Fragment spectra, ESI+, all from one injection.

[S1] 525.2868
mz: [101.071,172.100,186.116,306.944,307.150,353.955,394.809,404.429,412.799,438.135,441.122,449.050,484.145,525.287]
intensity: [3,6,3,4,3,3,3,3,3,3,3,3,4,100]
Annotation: Tentative composition C22H46NaO12+. Another ion of the same compound would help confirm this. Retention time: 9.5 min.

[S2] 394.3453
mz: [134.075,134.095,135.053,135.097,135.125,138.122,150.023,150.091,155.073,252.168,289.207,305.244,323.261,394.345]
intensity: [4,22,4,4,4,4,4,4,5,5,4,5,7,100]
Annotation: Tentative composition C28H44N+. This scan alone may not settle the call. Retention time: 14.9 min.

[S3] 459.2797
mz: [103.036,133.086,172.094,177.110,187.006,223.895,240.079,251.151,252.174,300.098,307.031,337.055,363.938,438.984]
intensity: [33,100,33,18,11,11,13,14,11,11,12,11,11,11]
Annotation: Tentative composition C20H43O11+. This scan alone may not settle the call. Much of the strong signal is not assigned to this ion. Retention time: 1.5 min.

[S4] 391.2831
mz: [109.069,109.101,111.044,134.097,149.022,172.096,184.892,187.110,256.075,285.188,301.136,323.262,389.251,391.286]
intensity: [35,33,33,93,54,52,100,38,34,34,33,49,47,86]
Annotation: The ion is C24H39O4+. This scan alone may not settle the call. Much of the strong signal is not assigned to this ion. Retention time: 7.0 min.

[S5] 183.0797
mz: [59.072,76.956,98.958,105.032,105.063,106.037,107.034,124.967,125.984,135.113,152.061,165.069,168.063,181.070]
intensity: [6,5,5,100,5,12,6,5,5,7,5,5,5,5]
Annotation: C13H11O+; most likely C13H10O as [M+H]+. No structure assigned. This scan alone may not settle the call. Retention time: 18.3 min.
Assigned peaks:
165.069 C13H9+ (loss of H2O)
105.032 C7H5O+ (loss of C6H6)
Chance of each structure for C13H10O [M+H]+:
36% Benzophenone, O=C(c1ccccc1)c1ccccc1
4% Atractylodin, CC=CC#CC#CC=Cc1ccco1
4% 2-cyclopenta-2,4-dien-1-ylidene-1-phenylethanone, O=C(C=C1C=CC=C1)c1ccccc1
56% something else

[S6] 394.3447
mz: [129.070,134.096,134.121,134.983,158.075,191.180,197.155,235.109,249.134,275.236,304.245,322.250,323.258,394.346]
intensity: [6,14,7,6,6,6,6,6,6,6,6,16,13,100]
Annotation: [M+H]+ of C28H43N, probably DODPA, CC(C)(C)CC(C)(C)c1ccc(Nc2ccc(C(C)(C)CC(C)(C)C)cc2)cc1. Retention time: 6.9 min.

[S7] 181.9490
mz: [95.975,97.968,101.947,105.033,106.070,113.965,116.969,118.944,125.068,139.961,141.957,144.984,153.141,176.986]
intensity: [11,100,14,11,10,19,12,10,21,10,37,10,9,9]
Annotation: Likely inorganic or metal-containing ion. This scan alone may not settle the call. Retention time: 9.0 min.

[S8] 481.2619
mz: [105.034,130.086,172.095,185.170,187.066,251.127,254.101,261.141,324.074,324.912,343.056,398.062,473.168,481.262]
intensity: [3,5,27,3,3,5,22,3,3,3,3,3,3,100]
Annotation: Tentative composition C20H42NaO11+. Another ion of the same compound would help confirm this. Retention time: 1.5 min.

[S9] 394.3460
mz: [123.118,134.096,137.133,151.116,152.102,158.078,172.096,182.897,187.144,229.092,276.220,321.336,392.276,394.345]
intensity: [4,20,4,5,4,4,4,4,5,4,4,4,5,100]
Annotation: Tentative composition C28H44N+. This scan alone may not settle the call. Retention time: 10.9 min.

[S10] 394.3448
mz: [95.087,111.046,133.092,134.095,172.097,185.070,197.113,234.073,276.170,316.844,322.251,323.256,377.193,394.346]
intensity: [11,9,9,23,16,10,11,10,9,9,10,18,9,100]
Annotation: Tentative composition C28H44N+. This scan alone may not settle the call. Retention time: 2.9 min.

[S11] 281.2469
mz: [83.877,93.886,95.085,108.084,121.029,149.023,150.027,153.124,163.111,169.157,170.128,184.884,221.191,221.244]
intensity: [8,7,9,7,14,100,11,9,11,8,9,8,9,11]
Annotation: No annotation. Retention time: 18.7 min.

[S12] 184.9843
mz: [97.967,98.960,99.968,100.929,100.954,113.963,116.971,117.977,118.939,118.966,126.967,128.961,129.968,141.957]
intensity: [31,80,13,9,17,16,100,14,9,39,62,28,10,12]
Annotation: Likely inorganic or metal-containing ion. Retention time: 3.8 min.

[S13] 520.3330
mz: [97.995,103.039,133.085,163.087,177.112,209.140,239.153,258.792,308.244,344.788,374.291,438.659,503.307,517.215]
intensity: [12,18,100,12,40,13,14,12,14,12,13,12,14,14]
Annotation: [M+NH4]+ of C22H46O12, probably undecaethylene glycol, OCCOCCOCCOCCOCCOCCOCCOCCOCCOCCOCCO. Retention time: 1.5 min.

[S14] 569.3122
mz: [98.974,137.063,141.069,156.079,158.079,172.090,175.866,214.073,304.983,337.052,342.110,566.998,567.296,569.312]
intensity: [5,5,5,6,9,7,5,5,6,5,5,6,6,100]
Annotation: Tentative composition C24H50NaO13+. Another ion of the same compound would help confirm this. Retention time: 1.6 min.

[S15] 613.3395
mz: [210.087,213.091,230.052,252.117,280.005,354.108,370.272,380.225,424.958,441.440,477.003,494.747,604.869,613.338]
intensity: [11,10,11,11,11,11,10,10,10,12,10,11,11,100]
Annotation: Tentative composition C26H54NaO14+. Another ion of the same compound would help confirm this. Retention time: 1.6 min.

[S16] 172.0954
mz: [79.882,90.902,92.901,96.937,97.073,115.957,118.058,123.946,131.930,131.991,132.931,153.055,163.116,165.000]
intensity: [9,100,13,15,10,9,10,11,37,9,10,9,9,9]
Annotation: Not annotated. Retention time: 20.0 min.

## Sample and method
MS platform: maXis
Run details: run type: blank
Project: Cave Bacteria Metabolic Profiling
Accession: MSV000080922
